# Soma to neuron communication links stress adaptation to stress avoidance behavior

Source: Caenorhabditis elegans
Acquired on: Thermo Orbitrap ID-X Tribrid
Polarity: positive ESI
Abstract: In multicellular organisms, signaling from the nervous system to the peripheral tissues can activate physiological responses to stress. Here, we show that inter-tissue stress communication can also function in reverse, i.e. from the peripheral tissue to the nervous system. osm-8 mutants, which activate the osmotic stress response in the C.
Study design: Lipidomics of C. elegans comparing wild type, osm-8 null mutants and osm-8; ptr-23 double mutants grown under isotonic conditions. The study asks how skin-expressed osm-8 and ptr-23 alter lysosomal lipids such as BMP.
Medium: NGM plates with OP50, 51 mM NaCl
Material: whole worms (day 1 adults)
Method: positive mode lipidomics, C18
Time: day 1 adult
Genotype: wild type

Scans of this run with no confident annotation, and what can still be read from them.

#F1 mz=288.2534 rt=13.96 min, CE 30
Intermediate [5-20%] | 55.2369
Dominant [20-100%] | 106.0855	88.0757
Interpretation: [M+H]+ of C16H33NO3; probably Lauryl diethanolamide, CCCCCCCCCCCC(=O)N(CCO)CCO or a near isomer.
Annotated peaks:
106.0855 = C4H12NO2+
88.0757 = C4H10NO+
Chance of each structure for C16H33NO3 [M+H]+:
0.39 Lauryl diethanolamide, CCCCCCCCCCCC(=O)N(CCO)CCO
0.61 not listed

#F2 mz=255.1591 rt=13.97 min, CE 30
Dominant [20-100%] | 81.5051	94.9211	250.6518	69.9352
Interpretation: Tentative composition C14H23O4+. A better scan would help confirm this. Some main peaks are unassigned, so the spectrum may be mixed. The spectrum may be mixed.

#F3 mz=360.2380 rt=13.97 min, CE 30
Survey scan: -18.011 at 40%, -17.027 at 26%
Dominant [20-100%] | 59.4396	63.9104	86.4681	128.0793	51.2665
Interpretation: Tentative composition C18H34NO6+. A better scan would help confirm this. Some main peaks are unassigned, so the spectrum may be mixed.

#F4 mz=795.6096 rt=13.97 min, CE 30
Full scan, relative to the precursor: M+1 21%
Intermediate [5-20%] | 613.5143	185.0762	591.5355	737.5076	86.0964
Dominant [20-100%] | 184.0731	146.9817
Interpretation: Probably PC O-38:5, C46H84NO7P, as [M+H]+. The selected precursor is its M+1 isotope peak.

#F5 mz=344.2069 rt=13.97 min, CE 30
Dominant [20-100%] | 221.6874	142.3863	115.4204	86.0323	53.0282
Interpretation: Tentative composition C17H30NO6+. This ion alone may not settle the call. Some main peaks are unassigned, so the spectrum may be mixed. The spectrum may be mixed.

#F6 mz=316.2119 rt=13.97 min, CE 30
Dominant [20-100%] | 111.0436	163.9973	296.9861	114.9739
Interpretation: Tentative composition C16H30NO5+. The spectrum may be mixed.

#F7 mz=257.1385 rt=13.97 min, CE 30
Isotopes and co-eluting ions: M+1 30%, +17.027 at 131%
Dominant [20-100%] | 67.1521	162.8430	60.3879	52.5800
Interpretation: Tentative composition C13H21O5+. This ion alone may not settle the call. Some main peaks are unassigned, so the spectrum may be mixed.

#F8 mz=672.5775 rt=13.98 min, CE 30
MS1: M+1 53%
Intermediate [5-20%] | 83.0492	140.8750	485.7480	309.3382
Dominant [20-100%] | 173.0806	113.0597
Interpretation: Ion C39H78NO7+, likely [M+NH4]+ of C39H74O7; structure open.
Annotated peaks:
173.0806 = C8H13O4+
113.0597 = C6H9O2+
83.0492 = C5H7O+

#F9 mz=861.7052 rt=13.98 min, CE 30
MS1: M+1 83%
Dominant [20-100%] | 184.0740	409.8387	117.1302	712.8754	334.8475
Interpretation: Tentative composition C48H98N2O8P+.

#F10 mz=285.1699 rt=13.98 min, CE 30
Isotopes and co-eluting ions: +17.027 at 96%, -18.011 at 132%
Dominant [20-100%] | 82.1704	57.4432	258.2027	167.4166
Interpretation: Tentative composition C15H25O5+. This ion alone may not settle the call. Some main peaks are unassigned, so the spectrum may be mixed.

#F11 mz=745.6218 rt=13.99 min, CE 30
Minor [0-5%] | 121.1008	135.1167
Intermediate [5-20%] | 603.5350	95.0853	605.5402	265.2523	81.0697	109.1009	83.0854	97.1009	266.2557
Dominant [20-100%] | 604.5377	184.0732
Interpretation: Tentative composition C42H86N2O6P+. The spectrum may be mixed.

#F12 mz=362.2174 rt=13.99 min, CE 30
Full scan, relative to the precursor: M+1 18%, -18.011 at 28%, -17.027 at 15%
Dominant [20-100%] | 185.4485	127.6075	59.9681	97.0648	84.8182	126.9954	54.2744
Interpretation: Tentative composition C17H32NO7+. A better scan would help confirm this. Some main peaks are unassigned, so the spectrum may be mixed.

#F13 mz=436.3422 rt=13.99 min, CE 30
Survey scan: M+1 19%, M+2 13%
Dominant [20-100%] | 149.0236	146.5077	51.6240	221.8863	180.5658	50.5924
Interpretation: The ion is C26H46NO4+. A better scan would help confirm this. Some main peaks are unassigned, so the spectrum may be mixed.

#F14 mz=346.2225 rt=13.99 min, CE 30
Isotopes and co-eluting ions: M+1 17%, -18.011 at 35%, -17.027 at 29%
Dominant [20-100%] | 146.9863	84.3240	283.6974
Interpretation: Tentative composition C17H32NO6+. A better scan would help confirm this. Some main peaks are unassigned, so the spectrum may be mixed.

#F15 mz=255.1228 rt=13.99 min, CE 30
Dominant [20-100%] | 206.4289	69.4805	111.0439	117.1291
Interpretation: The ion is C13H19O5+. This ion alone may not settle the call. Some main peaks are unassigned, so the spectrum may be mixed. The spectrum may be mixed.

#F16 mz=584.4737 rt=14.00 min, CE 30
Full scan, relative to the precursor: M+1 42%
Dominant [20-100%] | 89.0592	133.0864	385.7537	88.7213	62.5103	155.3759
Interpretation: [M+NH4]+ of C30H62O9; a weak lead is CCCCCCCCCCCCCCOCCOCCOCCOCCOCCOCCOCCOCCO or something close to it. A better scan would help confirm this.
Annotated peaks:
133.0864 = C6H13O3+
89.0592 = C4H9O2+
Chance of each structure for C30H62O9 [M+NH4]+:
0.55 CCCCCCCCCCCCCCOCCOCCOCCOCCOCCOCCOCCOCCO
0.45 not listed

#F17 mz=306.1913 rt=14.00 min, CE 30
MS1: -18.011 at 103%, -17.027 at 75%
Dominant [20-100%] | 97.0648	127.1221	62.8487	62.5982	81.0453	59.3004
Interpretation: Tentative composition C14H28NO6+. A better scan would help confirm this. Some main peaks are unassigned, so the spectrum may be mixed.

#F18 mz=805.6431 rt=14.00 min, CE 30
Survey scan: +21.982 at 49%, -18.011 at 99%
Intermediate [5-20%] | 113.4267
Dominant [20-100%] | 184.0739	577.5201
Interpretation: Ion C44H90N2O8P+, likely [M+NH4]+ of C44H86NO8P; structure open. A better scan would help confirm this.
Annotated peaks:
184.0739 = C5H15NO4P+

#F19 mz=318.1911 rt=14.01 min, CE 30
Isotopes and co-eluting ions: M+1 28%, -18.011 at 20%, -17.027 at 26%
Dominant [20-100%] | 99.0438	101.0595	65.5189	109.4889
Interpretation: Tentative composition C15H28NO6+. A better scan would help confirm this.
Annotated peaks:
101.0595 = C5H9O2+
99.0438 = C5H7O2+

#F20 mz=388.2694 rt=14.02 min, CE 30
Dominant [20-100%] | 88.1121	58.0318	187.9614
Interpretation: Tentative composition C20H38NO6+. A better scan would help confirm this. The spectrum may be mixed.

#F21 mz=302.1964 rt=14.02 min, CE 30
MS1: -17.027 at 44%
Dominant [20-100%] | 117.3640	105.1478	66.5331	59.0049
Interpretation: Tentative composition C15H28NO5+. A better scan would help confirm this. Some main peaks are unassigned, so the spectrum may be mixed.

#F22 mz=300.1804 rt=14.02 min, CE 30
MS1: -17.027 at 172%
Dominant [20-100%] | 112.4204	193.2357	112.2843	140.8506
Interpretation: Tentative composition C15H26NO5+. This ion alone may not settle the call. Some main peaks are unassigned, so the spectrum may be mixed.

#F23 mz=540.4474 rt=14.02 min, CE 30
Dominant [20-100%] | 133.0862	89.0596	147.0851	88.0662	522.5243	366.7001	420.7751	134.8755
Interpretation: The ion is C28H62NO8+. A better scan would help confirm this.

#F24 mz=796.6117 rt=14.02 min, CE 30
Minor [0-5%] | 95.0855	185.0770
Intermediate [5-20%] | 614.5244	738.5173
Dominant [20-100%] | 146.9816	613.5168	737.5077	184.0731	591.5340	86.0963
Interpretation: Tentative composition C46H85NO7P+. The selected precursor is its M+2 isotope peak. The spectrum may be mixed.

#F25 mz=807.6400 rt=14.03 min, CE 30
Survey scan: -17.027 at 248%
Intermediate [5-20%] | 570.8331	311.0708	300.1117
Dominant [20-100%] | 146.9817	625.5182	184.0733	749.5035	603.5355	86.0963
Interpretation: Tentative composition C44H90N2O8P+. The selected precursor is its M+2 isotope peak.

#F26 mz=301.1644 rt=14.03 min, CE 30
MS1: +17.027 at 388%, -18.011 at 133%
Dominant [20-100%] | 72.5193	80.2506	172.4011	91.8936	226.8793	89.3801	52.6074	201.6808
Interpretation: Tentative composition C15H25O6+. This ion alone may not settle the call. Some main peaks are unassigned, so the spectrum may be mixed.

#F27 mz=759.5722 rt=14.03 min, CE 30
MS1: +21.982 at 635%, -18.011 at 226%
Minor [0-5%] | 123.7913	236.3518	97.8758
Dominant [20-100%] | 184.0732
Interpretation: Probably PC 34:2, C42H80NO8P, as [M+H]+. The selected precursor is its M+1 isotope peak.

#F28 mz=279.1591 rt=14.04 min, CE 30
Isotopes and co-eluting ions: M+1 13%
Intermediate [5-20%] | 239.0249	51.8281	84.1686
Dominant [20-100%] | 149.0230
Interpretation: The ion is C16H23O4+. Likely class: Benzene and substituted derivatives. A better scan would help confirm this.
Annotated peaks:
149.0230 = C8H5O3+
Chance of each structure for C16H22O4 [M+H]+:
0.23 Dibutyl phthalate, CCCCOC(=O)c1ccccc1C(=O)OCCCC
0.04 Diisobutyl phthalate, CC(C)COC(=O)c1ccccc1C(=O)OCC(C)C
0.04 Octyl hydrogen phthalate, CCCCCCCCOC(=O)c1ccccc1C(=O)O
0.69 not listed

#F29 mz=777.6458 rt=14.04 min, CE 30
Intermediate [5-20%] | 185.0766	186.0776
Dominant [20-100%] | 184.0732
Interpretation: Probably PC O-35:1, C43H86NO7P, as [M+NH4]+. The spectrum may be mixed.
Annotated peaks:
184.0732 = C5H15NO4P+
